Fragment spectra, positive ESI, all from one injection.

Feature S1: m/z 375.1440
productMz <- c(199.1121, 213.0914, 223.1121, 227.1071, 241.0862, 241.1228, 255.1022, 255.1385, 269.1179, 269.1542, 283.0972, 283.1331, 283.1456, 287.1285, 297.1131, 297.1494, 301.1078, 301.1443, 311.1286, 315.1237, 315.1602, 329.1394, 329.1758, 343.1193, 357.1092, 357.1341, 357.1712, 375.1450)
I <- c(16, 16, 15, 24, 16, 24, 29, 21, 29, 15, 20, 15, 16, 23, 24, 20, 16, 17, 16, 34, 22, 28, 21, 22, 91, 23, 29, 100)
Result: The ion is C20H23O7+. Retention 364 s.

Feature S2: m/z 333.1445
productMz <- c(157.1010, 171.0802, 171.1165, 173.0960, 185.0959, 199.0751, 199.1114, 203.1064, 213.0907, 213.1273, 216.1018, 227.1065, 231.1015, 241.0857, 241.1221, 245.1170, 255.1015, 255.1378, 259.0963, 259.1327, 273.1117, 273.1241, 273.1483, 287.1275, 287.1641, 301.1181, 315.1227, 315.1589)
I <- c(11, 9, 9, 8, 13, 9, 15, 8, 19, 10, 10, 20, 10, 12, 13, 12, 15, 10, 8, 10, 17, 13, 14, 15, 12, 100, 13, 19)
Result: Ion formula probably C17H21N2O5+. This spectrum alone may not be enough to confirm it. Confidence 0.66. Retention 365 s.
Annotated peaks: 301.1181 = C16H17N2O4+; 273.1117 = C16H17O4+; 259.1327 = C16H19O3+; 259.0963 = C15H15O4+; 255.1015 = C16H15O3+; 245.1170 = C15H17O3+; 241.1221 = C16H17O2+; 241.0857 = C15H13O3+; 231.1015 = C14H15O3+; 227.1065 = C15H15O2+; 216.1018 = C13H14NO2+; 213.1273 = C15H17O+; 213.0907 = C14H13O2+; 203.1064 = C13H15O2+; 199.1114 = C14H15O+; 199.0751 = C13H11O2+; 185.0959 = C13H13O+; 173.0960 = C12H13O+; 171.1165 = C13H15+; 171.0802 = C12H11O+; 157.1010 = C12H13+

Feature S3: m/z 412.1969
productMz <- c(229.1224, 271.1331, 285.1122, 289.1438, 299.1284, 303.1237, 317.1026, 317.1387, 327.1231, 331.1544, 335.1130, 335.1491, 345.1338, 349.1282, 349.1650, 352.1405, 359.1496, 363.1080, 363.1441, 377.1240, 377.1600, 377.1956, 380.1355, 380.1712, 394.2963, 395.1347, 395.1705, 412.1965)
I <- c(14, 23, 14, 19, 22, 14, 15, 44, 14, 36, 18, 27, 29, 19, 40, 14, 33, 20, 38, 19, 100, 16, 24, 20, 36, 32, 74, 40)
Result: C20H30NO8+; most likely C20H26O8 as [M+NH4]+. No structure assigned. Retention 369 s.

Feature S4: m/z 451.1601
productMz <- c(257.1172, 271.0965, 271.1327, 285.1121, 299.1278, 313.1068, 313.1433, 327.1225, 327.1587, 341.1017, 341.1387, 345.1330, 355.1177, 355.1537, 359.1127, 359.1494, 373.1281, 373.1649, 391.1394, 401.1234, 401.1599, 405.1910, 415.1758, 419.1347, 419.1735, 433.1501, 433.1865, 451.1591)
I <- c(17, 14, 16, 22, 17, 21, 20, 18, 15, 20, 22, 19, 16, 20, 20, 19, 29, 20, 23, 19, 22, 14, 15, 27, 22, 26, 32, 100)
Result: The ion is C22H27O10+. Confidence 1.00. Retention 370 s.
Annotated peaks: 451.1591 = C22H27O10+ precursor; 401.1234 = C21H21O8+; 373.1649 = C21H25O6+; 373.1281 = C20H21O7+; 359.1494 = C20H23O6+; 359.1127 = C19H19O7+; 355.1537 = C21H23O5+; 355.1177 = C20H19O6+; 345.1330 = C19H21O6+; 341.1387 = C20H21O5+; 341.1017 = C19H17O6+; 327.1587 = C20H23O4+; 327.1225 = C19H19O5+; 313.1433 = C19H21O4+; 313.1068 = C18H17O5+; 299.1278 = C18H19O4+; 285.1121 = C17H17O4+; 271.1327 = C17H19O3+; 271.0965 = C16H15O4+; 257.1172 = C16H17O3+

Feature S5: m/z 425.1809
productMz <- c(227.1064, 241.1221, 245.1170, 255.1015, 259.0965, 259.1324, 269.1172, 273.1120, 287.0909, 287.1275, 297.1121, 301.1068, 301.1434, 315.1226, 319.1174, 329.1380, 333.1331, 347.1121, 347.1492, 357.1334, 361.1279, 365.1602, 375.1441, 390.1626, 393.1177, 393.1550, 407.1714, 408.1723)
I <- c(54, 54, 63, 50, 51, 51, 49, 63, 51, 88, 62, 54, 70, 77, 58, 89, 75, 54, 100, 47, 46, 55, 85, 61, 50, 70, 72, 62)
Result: C21H29O9+; most likely C21H28O9 as [M+H]+. No structure assigned. Confidence 0.87. Retention 372 s.
Annotated peaks: 375.1441 = C20H23O7+; 361.1279 = C19H21O7+; 357.1334 = C20H21O6+; 347.1492 = C19H23O6+; 347.1121 = C18H19O7+; 333.1331 = C18H21O6+; 329.1380 = C19H21O5+; 319.1174 = C17H19O6+; 315.1226 = C18H19O5+; 301.1434 = C18H21O4+; 297.1121 = C18H17O4+; 287.1275 = C17H19O4+; 273.1120 = C16H17O4+; 259.1324 = C16H19O3+; 259.0965 = C15H15O4+; 245.1170 = C15H17O3+; 241.1221 = C16H17O2+; 227.1064 = C15H15O2+

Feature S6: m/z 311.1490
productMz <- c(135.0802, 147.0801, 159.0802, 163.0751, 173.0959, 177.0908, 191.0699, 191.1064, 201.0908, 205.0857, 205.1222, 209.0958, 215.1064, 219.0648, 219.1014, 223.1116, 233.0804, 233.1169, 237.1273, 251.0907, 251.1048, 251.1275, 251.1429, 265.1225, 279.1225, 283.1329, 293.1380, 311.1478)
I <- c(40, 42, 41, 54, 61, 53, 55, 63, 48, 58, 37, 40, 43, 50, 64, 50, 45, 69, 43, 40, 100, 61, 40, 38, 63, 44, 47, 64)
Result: C16H23O6+; most likely C16H22O6 as [M+H]+. No structure assigned. Confidence 0.85. Retention 378 s.
Annotated peaks: 311.1478 = C16H23O6+ precursor; 293.1380 = C16H21O5+; 279.1225 = C15H19O5+; 251.1275 = C14H19O4+; 251.0907 = C13H15O5+; 233.1169 = C14H17O3+; 233.0804 = C13H13O4+; 219.1014 = C13H15O3+; 215.1064 = C14H15O2+; 209.0958 = C15H13O+; 205.1222 = C13H17O2+; 205.0857 = C12H13O3+; 201.0908 = C13H13O2+; 191.1064 = C12H15O2+; 191.0699 = C11H11O3+; 177.0908 = C11H13O2+; 173.0959 = C12H13O+; 163.0751 = C10H11O2+; 159.0802 = C11H11O+; 147.0801 = C10H11O+; 135.0802 = C9H11O+

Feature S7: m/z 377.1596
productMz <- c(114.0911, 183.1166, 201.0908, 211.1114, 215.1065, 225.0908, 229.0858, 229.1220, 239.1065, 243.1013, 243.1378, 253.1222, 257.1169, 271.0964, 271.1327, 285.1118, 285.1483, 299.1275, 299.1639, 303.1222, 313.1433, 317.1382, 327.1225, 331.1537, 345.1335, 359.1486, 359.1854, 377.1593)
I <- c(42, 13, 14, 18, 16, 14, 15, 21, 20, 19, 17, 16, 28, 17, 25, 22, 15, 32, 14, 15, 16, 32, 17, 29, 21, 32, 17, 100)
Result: The ion is C20H25O7+. Confidence 1.00. Retention 395 s.
Annotated peaks: 377.1593 = C20H25O7+ precursor; 359.1486 = C20H23O6+; 345.1335 = C19H21O6+; 331.1537 = C19H23O5+; 327.1225 = C19H19O5+; 317.1382 = C18H21O5+; 313.1433 = C19H21O4+; 303.1222 = C17H19O5+; 299.1639 = C19H23O3+; 299.1275 = C18H19O4+; 285.1483 = C18H21O3+; 285.1118 = C17H17O4+; 271.1327 = C17H19O3+; 271.0964 = C16H15O4+; 257.1169 = C16H17O3+; 253.1222 = C17H17O2+; 243.1378 = C16H19O2+; 243.1013 = C15H15O3+; 239.1065 = C16H15O2+; 229.1220 = C15H17O2+; 229.0858 = C14H13O3+; 225.0908 = C15H13O2+; 215.1065 = C14H15O2+; 211.1114 = C15H15O+; 201.0908 = C13H13O2+; 183.1166 = C14H15+

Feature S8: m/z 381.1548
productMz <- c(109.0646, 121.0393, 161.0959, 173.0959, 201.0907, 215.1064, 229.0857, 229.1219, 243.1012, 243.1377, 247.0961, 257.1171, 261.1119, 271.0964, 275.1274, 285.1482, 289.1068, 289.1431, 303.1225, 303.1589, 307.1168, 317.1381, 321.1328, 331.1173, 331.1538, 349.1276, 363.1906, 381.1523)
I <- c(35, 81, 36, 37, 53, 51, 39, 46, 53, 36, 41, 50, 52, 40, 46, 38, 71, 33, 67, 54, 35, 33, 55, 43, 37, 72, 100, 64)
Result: C19H25O8+; most likely C19H24O8 as [M+H]+. No structure assigned. Confidence 0.86. Retention 418 s.
Annotated peaks: 381.1523 = C19H25O8+ precursor; 349.1276 = C18H21O7+; 331.1173 = C18H19O6+; 321.1328 = C17H21O6+; 317.1381 = C18H21O5+; 307.1168 = C16H19O6+; 303.1589 = C18H23O4+; 303.1225 = C17H19O5+; 289.1431 = C17H21O4+; 289.1068 = C16H17O5+; 285.1482 = C18H21O3+; 275.1274 = C16H19O4+; 271.0964 = C16H15O4+; 261.1119 = C15H17O4+; 257.1171 = C16H17O3+; 247.0961 = C14H15O4+; 243.1377 = C16H19O2+; 243.1012 = C15H15O3+; 229.1219 = C15H17O2+; 229.0857 = C14H13O3+; 215.1064 = C14H15O2+; 201.0907 = C13H13O2+; 173.0959 = C12H13O+; 161.0959 = C11H13O+; 109.0646 = C7H9O+

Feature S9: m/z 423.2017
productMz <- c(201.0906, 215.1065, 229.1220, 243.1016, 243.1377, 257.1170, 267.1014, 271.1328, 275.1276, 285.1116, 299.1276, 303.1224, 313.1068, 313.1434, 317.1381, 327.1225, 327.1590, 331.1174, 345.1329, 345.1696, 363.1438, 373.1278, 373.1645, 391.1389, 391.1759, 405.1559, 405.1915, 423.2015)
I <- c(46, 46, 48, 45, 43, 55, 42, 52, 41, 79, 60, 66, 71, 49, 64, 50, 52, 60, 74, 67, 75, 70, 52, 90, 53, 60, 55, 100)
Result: C22H31O8+; most likely C22H30O8 as [M+H]+. No structure assigned. Confidence 0.89. Retention 420 s.
Annotated peaks: 423.2015 = C22H31O8+ precursor; 373.1645 = C21H25O6+; 363.1438 = C19H23O7+; 345.1696 = C20H25O5+; 345.1329 = C19H21O6+; 327.1590 = C20H23O4+; 327.1225 = C19H19O5+; 317.1381 = C18H21O5+; 313.1434 = C19H21O4+; 303.1224 = C17H19O5+; 275.1276 = C16H19O4+; 271.1328 = C17H19O3+; 257.1170 = C16H17O3+; 243.1377 = C16H19O2+; 243.1016 = C15H15O3+; 229.1220 = C15H17O2+; 215.1065 = C14H15O2+; 201.0906 = C13H13O2+

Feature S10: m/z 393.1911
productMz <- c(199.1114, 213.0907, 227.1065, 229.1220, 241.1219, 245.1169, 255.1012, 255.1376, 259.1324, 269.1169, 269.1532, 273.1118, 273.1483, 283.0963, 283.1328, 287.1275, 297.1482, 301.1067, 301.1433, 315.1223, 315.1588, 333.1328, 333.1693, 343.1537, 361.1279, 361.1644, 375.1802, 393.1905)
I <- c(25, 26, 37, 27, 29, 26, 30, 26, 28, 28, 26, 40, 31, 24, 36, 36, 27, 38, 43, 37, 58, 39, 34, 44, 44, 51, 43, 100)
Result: C21H29O7+; most likely C21H28O7 as [M+H]+. No structure assigned. Confidence 0.76. Retention 447 s.
Annotated peaks: 393.1905 = C21H29O7+ precursor; 375.1802 = C21H27O6+; 361.1644 = C20H25O6+; 343.1537 = C20H23O5+; 333.1693 = C19H25O5+; 333.1328 = C18H21O6+; 315.1588 = C19H23O4+; 315.1223 = C18H19O5+; 301.1433 = C18H21O4+; 297.1482 = C19H21O3+; 287.1275 = C17H19O4+; 283.1328 = C18H19O3+; 273.1483 = C17H21O3+; 273.1118 = C16H17O4+; 269.1532 = C18H21O2+; 259.1324 = C16H19O3+; 255.1376 = C17H19O2+; 245.1169 = C15H17O3+; 241.1219 = C16H17O2+; 229.1220 = C15H17O2+; 227.1065 = C15H15O2+; 213.0907 = C14H13O2+; 199.1114 = C14H15O+

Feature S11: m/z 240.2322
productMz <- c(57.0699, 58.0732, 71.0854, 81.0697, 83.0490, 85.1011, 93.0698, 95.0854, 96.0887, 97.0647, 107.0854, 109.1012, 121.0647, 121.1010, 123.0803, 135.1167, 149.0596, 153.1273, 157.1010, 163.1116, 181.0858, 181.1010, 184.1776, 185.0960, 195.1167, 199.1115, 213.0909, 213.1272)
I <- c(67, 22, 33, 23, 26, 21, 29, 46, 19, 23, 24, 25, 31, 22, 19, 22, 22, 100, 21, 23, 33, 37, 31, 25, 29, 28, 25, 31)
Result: The ion is C15H30NO+. Some main peaks are unassigned, so the spectrum may be mixed. Retention 456 s.

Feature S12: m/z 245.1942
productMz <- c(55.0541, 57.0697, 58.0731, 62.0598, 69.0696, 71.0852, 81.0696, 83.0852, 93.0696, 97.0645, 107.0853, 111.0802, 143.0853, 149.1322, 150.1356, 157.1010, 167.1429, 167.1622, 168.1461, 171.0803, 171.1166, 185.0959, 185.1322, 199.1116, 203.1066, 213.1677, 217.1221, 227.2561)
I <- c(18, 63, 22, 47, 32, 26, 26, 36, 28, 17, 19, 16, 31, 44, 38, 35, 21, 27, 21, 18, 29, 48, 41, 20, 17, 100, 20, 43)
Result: The ion is C13H26NO3+. What was isolated is the M+1 isotope of that ion. Retention 475 s.

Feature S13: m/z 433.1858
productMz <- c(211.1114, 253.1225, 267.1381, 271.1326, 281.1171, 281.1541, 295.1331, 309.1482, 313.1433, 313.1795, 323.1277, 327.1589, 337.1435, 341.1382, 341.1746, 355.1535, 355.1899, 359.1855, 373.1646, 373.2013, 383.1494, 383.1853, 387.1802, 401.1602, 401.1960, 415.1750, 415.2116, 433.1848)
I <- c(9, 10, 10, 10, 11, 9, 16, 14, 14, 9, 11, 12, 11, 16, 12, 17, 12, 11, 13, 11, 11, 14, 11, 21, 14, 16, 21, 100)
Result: C23H29O8+; most likely C23H28O8 as [M+H]+. No structure assigned. Confidence 0.70. Retention 481 s.
Annotated peaks: 433.1848 = C23H29O8+ precursor; 415.1750 = C23H27O7+; 387.1802 = C22H27O6+; 383.1494 = C22H23O6+; 373.1646 = C21H25O6+; 359.1855 = C21H27O5+; 355.1899 = C22H27O4+; 355.1535 = C21H23O5+; 341.1746 = C21H25O4+; 341.1382 = C20H21O5+; 337.1435 = C21H21O4+; 327.1589 = C20H23O4+; 323.1277 = C20H19O4+; 313.1795 = C20H25O3+; 313.1433 = C19H21O4+; 309.1482 = C20H21O3+; 295.1331 = C19H19O3+; 281.1541 = C19H21O2+; 281.1171 = C18H17O3+; 271.1326 = C17H19O3+; 267.1381 = C18H19O2+; 253.1225 = C17H17O2+; 211.1114 = C15H15O+

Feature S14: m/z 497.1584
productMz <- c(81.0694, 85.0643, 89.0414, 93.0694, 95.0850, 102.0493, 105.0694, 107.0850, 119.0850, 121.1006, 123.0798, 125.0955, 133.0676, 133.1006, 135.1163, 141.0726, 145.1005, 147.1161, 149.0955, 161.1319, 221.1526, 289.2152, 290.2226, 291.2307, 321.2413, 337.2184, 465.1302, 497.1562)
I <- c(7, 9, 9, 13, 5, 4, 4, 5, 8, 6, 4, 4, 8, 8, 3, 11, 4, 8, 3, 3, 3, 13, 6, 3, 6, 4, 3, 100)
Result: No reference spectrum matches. Tentative formulas, best first: C22H29N2O9S+, score 0.17. Low-mass fragments fit 161.1319 C12H17+, 149.0955 C10H13O+, 145.1005 C11H13+, 135.1163 C10H15+, 133.1006 C10H13+, 125.0955 C8H13O+, 123.0798 C8H11O+, 121.1006 C9H13+, 119.0850 C9H11+, 107.0850 C8H11+, 105.0694 C8H9+, 95.0850 C7H11+, 93.0694 C7H9+, 85.0643 C5H9O+, 81.0694 C6H9+. Retention 483 s.

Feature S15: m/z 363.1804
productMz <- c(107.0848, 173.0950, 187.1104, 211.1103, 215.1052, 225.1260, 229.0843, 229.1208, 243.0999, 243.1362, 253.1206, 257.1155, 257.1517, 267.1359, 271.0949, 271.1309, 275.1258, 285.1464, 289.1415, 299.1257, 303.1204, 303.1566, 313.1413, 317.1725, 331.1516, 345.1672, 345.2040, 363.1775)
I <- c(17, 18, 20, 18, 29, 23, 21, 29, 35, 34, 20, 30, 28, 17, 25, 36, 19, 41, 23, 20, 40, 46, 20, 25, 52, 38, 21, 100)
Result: The ion is C20H27O6+. Another ion of the same compound would help confirm this. Retention 496 s.

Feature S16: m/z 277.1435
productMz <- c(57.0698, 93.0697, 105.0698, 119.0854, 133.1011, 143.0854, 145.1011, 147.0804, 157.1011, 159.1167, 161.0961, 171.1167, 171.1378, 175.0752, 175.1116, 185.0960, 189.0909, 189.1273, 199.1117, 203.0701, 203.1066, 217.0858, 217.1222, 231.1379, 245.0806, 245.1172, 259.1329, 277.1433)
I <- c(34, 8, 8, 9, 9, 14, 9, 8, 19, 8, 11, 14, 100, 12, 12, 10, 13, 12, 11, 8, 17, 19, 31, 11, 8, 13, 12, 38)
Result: The ion is C16H21O4+. Confidence 0.99. Retention 501 s.
Annotated peaks: 277.1433 = C16H21O4+ precursor; 259.1329 = C16H19O3+; 245.1172 = C15H17O3+; 231.1379 = C15H19O2+; 217.1222 = C14H17O2+; 217.0858 = C13H13O3+; 203.1066 = C13H15O2+; 203.0701 = C12H11O3+; 199.1117 = C14H15O+; 189.1273 = C13H17O+; 189.0909 = C12H13O2+; 185.0960 = C13H13O+; 175.1116 = C12H15O+; 175.0752 = C11H11O2+; 171.1167 = C13H15+; 161.0961 = C11H13O+; 159.1167 = C12H15+; 157.1011 = C12H13+; 147.0804 = C10H11O+; 145.1011 = C11H13+; 143.0854 = C11H11+; 133.1011 = C10H13+; 119.0854 = C9H11+; 105.0698 = C8H9+; 93.0697 = C7H9+; 57.0698 = C4H9+

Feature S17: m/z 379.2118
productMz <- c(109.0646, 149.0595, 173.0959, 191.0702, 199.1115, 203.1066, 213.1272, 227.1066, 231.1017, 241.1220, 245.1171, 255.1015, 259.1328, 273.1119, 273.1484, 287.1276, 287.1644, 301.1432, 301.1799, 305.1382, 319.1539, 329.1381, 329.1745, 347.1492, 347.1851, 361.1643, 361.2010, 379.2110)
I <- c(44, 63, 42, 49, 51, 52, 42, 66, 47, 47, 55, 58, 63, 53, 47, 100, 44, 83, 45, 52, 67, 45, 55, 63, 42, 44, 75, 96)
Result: Ion formula probably C21H31O6+. Confidence 0.64. Retention 503 s.
Annotated peaks: 379.2110 = C21H31O6+ precursor; 361.2010 = C21H29O5+; 347.1851 = C20H27O5+; 329.1745 = C20H25O4+; 319.1539 = C18H23O5+; 305.1382 = C17H21O5+; 301.1799 = C19H25O3+; 301.1432 = C18H21O4+; 287.1644 = C18H23O3+; 273.1484 = C17H21O3+; 259.1328 = C16H19O3+; 245.1171 = C15H17O3+; 231.1017 = C14H15O3+; 213.1272 = C15H17O+; 203.1066 = C13H15O2+; 199.1115 = C14H15O+; 191.0702 = C11H11O3+; 173.0959 = C12H13O+; 149.0595 = C9H9O2+; 109.0646 = C7H9O+

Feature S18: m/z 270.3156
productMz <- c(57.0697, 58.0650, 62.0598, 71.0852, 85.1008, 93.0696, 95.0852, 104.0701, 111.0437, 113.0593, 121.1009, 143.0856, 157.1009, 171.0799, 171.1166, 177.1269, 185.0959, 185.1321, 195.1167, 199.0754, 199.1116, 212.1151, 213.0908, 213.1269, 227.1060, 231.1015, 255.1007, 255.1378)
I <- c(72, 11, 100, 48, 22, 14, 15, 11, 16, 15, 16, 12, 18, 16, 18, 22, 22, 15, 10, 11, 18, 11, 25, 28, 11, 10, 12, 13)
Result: Ion formula probably C18H40N+. Some main peaks are unassigned, so the spectrum may be mixed. Retention 513 s.

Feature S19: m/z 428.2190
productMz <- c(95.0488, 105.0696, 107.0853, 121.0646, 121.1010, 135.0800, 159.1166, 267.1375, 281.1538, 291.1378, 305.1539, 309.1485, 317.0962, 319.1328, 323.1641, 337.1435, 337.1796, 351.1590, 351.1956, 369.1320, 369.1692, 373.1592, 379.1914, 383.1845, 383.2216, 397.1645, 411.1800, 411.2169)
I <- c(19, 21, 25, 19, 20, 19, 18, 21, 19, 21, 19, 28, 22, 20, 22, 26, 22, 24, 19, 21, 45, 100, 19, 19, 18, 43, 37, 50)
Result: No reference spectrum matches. No confident formula. Low-mass fragments fit 159.1166 C12H15+, 135.0800 C9H11O+, 121.1010 C9H13+, 121.0646 C8H9O+, 107.0853 C8H11+, 105.0696 C8H9+, 95.0488 C6H7O+. Retention 514 s.

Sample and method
Acquired on: Orbitrap Fusion Lumos
Material: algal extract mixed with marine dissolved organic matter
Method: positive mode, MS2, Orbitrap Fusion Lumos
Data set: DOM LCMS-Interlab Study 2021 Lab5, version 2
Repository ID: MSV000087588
